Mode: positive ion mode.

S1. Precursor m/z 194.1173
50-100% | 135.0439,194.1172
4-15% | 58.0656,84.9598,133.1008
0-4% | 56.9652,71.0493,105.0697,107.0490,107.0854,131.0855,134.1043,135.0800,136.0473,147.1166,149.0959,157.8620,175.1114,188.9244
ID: Tentatively (4-carboxyphenyl)methyl-trimethylazanium, C[N+](C)(C)Cc1ccc(C(=O)O)cc1 (C11H16NO2, [M]+). Estimated probability 0.54. RT 2.6 min.
Peak assignments: 58.0656 C3H8N+ | 107.0490 C7H7O+ | 133.1008 C10H13+ | 135.0439 C8H7O2+ | 135.0800 C9H11O+ | 149.0959 C10H13O+ | 194.1172 C11H16NO2+ precursor
Possible structures for C11H16NO2 [M]+ (probability): (4-carboxyphenyl)methyl-trimethylazanium, C[N+](C)(C)Cc1ccc(C(=O)O)cc1 0.54 | (3-carboxyphenyl)methyl-trimethylazanium, C[N+](C)(C)Cc1cccc(C(=O)O)c1 0.06 | not listed 0.40

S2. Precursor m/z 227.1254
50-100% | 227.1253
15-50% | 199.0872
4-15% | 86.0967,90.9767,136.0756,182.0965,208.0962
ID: Small ions: 86.0967 C5H12N+. Formula: undetermined. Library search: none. RT 2.6 min.

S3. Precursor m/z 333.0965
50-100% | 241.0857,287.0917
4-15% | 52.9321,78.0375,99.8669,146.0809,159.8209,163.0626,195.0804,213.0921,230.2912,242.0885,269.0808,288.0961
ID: Composition C17H17O7+; not identified further. A better scan would help confirm this. Estimated probability 0.96. RT 2.6 min.
Peak assignments: 195.0804 C14H11O+ | 241.0857 C15H13O3+ | 269.0808 C16H13O4+ | 287.0917 C16H15O5+

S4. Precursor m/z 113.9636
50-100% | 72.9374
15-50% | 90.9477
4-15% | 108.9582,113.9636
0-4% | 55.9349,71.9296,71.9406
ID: Likely iron adduct ion: FeC2H4NO+. Estimated probability 0.97. RT 2.7 min.

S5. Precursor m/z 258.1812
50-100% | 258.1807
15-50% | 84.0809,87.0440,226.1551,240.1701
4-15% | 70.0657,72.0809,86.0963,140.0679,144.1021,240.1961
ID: Ion formula probably C12H24N3O3+. A better scan would help confirm this. Estimated probability 0.69. RT 2.7 min.
Peak assignments: 70.0657 C4H8N+ | 72.0809 C4H10N+ | 84.0809 C5H10N+ | 86.0963 C5H12N+ | 87.0440 C4H7O2+ | 144.1021 C7H14NO2+ | 226.1551 C11H20N3O2+ | 240.1701 C12H22N3O2+ | 258.1807 C12H24N3O3+ precursor

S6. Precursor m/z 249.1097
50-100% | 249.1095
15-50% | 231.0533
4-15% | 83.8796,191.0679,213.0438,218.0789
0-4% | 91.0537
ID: Ion formula probably C12H18NaO4+. This ion alone may not settle the call. RT 2.7 min.

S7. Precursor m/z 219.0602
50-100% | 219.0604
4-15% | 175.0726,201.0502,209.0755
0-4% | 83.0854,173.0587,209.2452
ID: Precursor loses H2O to 201.0502. Formula: undetermined. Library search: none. RT 2.7 min.

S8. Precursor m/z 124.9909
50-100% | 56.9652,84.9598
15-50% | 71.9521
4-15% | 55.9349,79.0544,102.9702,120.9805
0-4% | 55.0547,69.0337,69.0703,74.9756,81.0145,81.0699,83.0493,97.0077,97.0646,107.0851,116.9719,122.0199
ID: Likely inorganic or metal-containing ion. Estimated probability 0.80. RT 2.7 min.

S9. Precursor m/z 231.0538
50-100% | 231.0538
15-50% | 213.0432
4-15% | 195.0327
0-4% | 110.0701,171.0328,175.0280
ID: Likely metal adduct ion. Estimated probability 0.95. RT 2.7 min.

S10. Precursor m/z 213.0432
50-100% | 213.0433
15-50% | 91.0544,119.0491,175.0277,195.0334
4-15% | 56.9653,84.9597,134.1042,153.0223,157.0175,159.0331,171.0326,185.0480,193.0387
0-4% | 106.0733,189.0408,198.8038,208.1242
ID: Likely calcium adduct ion: CaC8H13O4+. A better scan would help confirm this. Estimated probability 0.92. RT 2.7 min.

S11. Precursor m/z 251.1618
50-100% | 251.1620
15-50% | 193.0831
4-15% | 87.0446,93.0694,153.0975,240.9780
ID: Ion formula probably C13H24NaO3+. Estimated probability 0.52. RT 2.7 min.
Peak assignments: 87.0446 C4H7O2+ | 93.0694 C7H9+ | 193.0831 C9H14NaO3+ | 251.1620 C13H24NaO3+ precursor

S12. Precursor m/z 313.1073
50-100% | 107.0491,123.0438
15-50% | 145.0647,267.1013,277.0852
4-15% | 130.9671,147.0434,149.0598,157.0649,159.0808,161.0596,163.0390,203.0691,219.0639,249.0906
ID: Likely formula C18H16O5 ([M+H]+, ion C18H17O5+). Estimated probability 0.86. RT 2.8 min.
Peak assignments: 107.0491 C7H7O+ | 123.0438 C7H7O2+ | 145.0647 C10H9O+ | 147.0434 C9H7O2+ | 149.0598 C9H9O2+ | 157.0649 C11H9O+ | 159.0808 C11H11O+ | 161.0596 C10H9O2+ | 163.0390 C9H7O3+ | 249.0906 C17H13O2+ | 267.1013 C17H15O3+ | 277.0852 C18H13O3+

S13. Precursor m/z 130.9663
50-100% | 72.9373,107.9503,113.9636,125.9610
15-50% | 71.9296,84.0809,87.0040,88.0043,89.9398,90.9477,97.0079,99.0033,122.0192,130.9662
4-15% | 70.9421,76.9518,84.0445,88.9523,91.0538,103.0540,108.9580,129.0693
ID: Likely iron adduct ion: FeC2H5NO2+. Estimated probability 0.97. RT 2.8 min.

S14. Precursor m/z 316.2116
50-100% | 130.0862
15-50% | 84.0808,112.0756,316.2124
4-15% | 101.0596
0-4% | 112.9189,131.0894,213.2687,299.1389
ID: Likely formula C16H29NO5 ([M+H]+, ion C16H30NO5+). Estimated probability 0.73. RT 2.8 min.
Peak assignments: 84.0808 C5H10N+ | 101.0596 C5H9O2+ | 112.0756 C6H10NO+ | 130.0862 C6H12NO2+ | 316.2124 C16H30NO5+ precursor

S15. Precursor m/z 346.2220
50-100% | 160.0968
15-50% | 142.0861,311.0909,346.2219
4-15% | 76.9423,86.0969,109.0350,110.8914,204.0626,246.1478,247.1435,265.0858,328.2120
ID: Ion formula probably C17H32NO6+. This ion alone may not settle the call. Estimated probability 0.74. RT 2.8 min.
Peak assignments: 86.0969 C5H12N+ | 142.0861 C7H12NO2+ | 160.0968 C7H14NO3+ | 328.2120 C17H30NO5+ | 346.2219 C17H32NO6+ precursor

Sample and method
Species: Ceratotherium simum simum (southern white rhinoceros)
Acquired on: Q Exactive
Preparation in this study: Feces extracted with methanol-water (1:1); C18 reverse-phase UHPLC; Thermo Q Exactive, positive ESI, data-dependent LC-MS/MS.
Study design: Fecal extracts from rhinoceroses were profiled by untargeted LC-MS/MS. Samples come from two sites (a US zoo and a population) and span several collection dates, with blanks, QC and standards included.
Run details: health: healthy; extract: methanol-water (1:1); sex: female; method: C18 reverse phase, positive ESI, Q Exactive; setting: zoo; latitude and longitude as deposited: 32.88 N, 117.23 W; material: feces
Title: SD Zoo - Rhino fecal samples 2019
